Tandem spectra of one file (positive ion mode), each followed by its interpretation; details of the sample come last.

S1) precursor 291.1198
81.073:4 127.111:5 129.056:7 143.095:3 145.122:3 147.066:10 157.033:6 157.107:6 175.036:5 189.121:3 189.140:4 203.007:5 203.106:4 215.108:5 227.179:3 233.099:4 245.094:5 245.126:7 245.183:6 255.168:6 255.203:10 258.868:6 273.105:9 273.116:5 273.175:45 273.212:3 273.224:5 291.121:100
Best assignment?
Tentative composition C14H20NaO5+. Another ion of the same compound would help confirm this. RT = 973 s

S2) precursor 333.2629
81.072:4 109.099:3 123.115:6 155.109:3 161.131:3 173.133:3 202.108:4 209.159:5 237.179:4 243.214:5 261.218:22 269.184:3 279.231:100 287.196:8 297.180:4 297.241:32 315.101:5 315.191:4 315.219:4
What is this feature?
Tentative composition C18H37O5+. This scan alone may not settle the call. RT = 973 s.
Structure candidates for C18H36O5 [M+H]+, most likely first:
Isophloionolic acid, O=C(O)CCCCCCCC(O)C(O)CCCCCCCCO (0.16)
9,10,13-trihydroxystearic acid, CCCCCC(O)CCC(O)C(O)CCCCCCCC(=O)O (0.07)
9,10,14-trihydroxyoctadecanoic acid, CCCCC(O)CCCC(O)C(O)CCCCCCCC(=O)O (0.05)
9,10,12-trihydroxyoctadecanoic acid, CCCCCCC(O)CC(O)C(O)CCCCCCCC(=O)O (0.03)
11,12,13-trihydroxyoctadecanoic acid, CCCCCC(O)C(O)C(O)CCCCCCCCCC(=O)O (0.03)
none of these (0.66)
Assigned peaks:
297.241 = C18H33O3+
279.231 = C18H31O2+
123.115 = C9H15+

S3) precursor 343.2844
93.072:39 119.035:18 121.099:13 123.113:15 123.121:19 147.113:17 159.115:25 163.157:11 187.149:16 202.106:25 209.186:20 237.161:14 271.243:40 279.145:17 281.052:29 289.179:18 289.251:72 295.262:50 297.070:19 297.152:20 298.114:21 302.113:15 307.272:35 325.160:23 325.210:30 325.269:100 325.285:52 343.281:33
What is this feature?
Tentative composition C20H39O4+. RT = 974 s

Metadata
MS platform: TripleTOF 5600
Method: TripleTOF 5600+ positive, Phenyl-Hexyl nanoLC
Run type: pooled QC
Project: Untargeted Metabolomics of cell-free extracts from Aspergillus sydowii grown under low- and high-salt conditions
